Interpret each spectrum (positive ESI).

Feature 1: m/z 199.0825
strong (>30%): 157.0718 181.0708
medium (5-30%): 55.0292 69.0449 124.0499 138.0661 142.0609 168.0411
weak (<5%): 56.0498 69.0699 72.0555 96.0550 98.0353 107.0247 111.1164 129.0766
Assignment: By mass alone: 142.0609 C5H8N3O2+, 138.0661 C6H8N3O+, 69.0449 C3H5N2+, 55.0292 C2H3N2+. No formula scored well. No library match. Retention time: 589 s.

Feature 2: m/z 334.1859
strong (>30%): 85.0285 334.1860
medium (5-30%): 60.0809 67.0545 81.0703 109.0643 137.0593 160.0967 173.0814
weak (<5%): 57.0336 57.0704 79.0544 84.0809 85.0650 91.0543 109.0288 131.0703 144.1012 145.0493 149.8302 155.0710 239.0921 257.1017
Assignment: By mass alone: 160.0967 C7H14NO3+, 85.0285 C4H5O2+, 81.0703 C6H9+, 67.0545 C5H7+, 60.0809 C3H10N+. No formula scored well. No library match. Retention time: 630 s.

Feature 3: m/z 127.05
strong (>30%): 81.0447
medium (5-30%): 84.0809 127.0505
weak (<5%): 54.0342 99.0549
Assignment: By mass alone: 81.0447 C4H5N2+. No formula scored well. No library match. Retention time: 660 s.

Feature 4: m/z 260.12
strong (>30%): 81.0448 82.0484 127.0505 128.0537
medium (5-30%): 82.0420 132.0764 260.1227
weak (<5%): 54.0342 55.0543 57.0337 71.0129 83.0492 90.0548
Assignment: By mass alone: 81.0448 C4H5N2+. No formula scored well. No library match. Retention time: 665 s.

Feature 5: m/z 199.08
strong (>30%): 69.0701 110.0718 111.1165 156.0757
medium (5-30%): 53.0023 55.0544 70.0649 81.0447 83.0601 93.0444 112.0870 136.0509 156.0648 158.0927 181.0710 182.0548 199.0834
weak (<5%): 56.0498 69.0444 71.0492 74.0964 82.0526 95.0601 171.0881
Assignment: By mass alone: 111.1165 C8H15+, 69.0701 C5H9+, 55.0544 C4H7+. No formula scored well. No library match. Retention time: 667 s.

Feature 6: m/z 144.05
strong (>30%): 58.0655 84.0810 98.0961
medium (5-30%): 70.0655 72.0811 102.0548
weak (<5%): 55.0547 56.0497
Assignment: By mass alone: 72.0811 C4H10N+, 70.0655 C4H8N+, 58.0655 C3H8N+. No formula scored well. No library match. Retention time: 572 s.

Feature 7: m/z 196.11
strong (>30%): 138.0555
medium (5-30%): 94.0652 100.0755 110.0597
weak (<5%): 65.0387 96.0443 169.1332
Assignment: By mass alone: 138.0555 C7H8NO2+, 94.0652 C6H8N+. No formula scored well. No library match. Retention time: 609 s.

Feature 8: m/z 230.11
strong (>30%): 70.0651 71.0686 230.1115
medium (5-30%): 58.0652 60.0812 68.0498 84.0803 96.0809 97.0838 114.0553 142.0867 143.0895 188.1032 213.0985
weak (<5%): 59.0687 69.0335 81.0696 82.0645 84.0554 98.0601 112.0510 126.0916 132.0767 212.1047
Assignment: By mass alone: 70.0651 C4H8N+, 60.0812 C3H10N+, 58.0652 C3H8N+. No formula scored well. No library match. Retention time: 643 s.

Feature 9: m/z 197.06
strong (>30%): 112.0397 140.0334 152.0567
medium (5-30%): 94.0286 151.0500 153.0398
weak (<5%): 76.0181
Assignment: No formula scored well. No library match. Retention time: 660 s.

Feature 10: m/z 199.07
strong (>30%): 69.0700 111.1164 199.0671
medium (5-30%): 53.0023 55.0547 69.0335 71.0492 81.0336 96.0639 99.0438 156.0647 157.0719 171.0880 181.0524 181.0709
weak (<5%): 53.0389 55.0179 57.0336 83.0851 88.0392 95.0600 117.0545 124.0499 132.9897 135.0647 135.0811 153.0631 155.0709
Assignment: By mass alone: 99.0438 C5H7O2+, 81.0336 C5H5O+, 71.0492 C4H7O+, 69.0700 C5H9+, 69.0335 C4H5O+, 55.0547 C4H7+. No formula scored well. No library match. Retention time: 626 s.

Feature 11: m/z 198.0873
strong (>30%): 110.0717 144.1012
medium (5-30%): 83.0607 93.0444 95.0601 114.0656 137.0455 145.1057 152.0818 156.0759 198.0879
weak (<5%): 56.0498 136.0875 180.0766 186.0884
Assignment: By mass alone: 152.0818 C7H10N3O+, 137.0455 C5H5N4O+, 110.0717 C5H8N3+, 95.0601 C5H7N2+, 93.0444 C5H5N2+, 83.0607 C4H7N2+. No formula scored well. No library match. Retention time: 560 s.

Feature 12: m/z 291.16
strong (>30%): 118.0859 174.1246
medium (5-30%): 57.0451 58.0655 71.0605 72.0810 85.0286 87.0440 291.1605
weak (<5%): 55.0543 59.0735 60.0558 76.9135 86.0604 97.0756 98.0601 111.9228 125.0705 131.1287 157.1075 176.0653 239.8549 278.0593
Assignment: By mass alone: 87.0440 C4H7O2+, 85.0286 C4H5O2+, 72.0810 C4H10N+, 71.0605 C3H7N2+, 58.0655 C3H8N+, 57.0451 C2H5N2+. No formula scored well. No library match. Retention time: 596 s.

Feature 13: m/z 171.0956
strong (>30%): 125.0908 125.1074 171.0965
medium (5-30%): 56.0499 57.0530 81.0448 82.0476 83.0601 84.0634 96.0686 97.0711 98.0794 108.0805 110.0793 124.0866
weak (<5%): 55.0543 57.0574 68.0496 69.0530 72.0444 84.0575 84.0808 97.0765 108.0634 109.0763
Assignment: Ion formula C7H12N3O2+; adduct and structure open. The selected precursor is its M+1 isotope peak. Retention time: 630 s.

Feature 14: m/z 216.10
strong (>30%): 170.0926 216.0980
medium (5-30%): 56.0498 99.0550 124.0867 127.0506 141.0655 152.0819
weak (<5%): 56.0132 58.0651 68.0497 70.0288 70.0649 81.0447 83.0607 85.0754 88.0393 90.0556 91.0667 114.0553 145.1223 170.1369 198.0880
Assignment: By mass alone: 170.0926 C7H12N3O2+, 152.0819 C7H10N3O+, 127.0506 C5H7N2O2+, 124.0867 C6H10N3+, 114.0553 C5H8NO2+, 81.0447 C4H5N2+, 70.0288 C3H4NO+, 58.0651 C3H8N+, 56.0498 C3H6N+. No formula scored well. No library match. Retention time: 639 s.

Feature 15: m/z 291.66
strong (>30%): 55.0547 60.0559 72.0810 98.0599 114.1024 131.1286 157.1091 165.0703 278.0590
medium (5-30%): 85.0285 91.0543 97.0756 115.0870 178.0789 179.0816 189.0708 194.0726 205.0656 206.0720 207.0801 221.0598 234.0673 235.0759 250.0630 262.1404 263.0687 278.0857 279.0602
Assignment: By mass alone: 91.0543 C7H7+, 85.0285 C4H5O2+, 72.0810 C4H10N+, 55.0547 C4H7+. No formula scored well. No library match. Retention time: 627 s.

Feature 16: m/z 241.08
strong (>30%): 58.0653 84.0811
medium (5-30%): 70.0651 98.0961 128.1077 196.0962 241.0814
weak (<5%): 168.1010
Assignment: By mass alone: 98.0961 C6H12N+, 84.0811 C5H10N+, 70.0651 C4H8N+, 58.0653 C3H8N+. No formula scored well. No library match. Retention time: 566 s.

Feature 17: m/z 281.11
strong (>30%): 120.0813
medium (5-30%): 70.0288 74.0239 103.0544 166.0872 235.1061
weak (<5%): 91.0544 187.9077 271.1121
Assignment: By mass alone: 120.0813 C8H10N+, 103.0544 C8H7+, 74.0239 C2H4NO2+, 70.0288 C3H4NO+. No formula scored well. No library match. Retention time: 571 s.

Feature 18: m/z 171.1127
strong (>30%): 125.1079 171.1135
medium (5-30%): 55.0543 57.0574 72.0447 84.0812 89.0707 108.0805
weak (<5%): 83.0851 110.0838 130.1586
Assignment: By mass alone: 108.0805 C7H10N+, 89.0707 C3H9N2O+, 84.0812 C5H10N+, 72.0447 C3H6NO+, 55.0543 C4H7+. No formula scored well. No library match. Retention time: 611 s.

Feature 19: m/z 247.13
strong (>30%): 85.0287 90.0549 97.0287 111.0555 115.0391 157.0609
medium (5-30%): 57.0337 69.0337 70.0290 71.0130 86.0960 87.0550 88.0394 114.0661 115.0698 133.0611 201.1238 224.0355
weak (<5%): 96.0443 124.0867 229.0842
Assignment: By mass alone: 157.0609 C6H9N2O3+, 115.0391 C5H7O3+, 114.0661 C4H8N3O+, 111.0555 C5H7N2O+, 97.0287 C5H5O2+, 90.0549 C3H8NO2+, 88.0394 C3H6NO2+, 87.0550 C3H7N2O+, 86.0960 C5H12N+, 85.0287 C4H5O2+, 71.0130 C3H3O2+, 70.0290 C3H4NO+, 69.0337 C4H5O+, 57.0337 C3H5O+. No formula scored well. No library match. Retention time: 568 s.

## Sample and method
Source: Homo sapiens
Mass spectrometer: Q Exactive
Run details: method: pHILIC, Q Exactive, positive mode MS/MS; extract: chloroform/methanol/water (1:3:1); clinical group: resistant hypertension patients; material: urine; smoking: NonSmoker
Data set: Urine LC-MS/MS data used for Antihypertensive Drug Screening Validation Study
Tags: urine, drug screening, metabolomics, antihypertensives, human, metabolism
